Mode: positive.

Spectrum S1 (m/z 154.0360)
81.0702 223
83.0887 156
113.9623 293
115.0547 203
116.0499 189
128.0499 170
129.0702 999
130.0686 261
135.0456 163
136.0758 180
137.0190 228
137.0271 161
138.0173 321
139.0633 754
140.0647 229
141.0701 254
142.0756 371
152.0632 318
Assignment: Unassigned. Observed at 3.2 min.

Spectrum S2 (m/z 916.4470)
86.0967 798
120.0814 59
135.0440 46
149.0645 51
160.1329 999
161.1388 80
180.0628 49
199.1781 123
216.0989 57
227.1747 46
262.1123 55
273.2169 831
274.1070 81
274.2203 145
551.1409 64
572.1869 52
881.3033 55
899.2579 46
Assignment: Small ions: 120.0814 C8H10N+, 86.0967 C5H12N+. Commonly read as 86.0967 (leucine or isoleucine immonium), though other structures fit. Observed at 3.2 min.

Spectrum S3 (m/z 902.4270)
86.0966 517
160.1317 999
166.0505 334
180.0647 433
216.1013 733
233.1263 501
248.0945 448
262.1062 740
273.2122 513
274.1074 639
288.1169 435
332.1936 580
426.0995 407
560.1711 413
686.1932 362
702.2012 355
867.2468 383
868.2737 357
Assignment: Small ions: 86.0966 C5H12N+. Commonly read as 86.0966 (leucine or isoleucine immonium), though other structures fit. Observed at 3.3 min.

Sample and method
Organism: Lecanicillium psalliotae
Acquired on: Xevo TQ MS
Study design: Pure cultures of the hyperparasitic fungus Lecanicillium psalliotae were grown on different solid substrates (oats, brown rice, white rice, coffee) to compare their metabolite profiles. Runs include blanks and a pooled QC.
Strain: H35
Medium: brown rice
Project: L psaliote H35 pure compared on three substrates
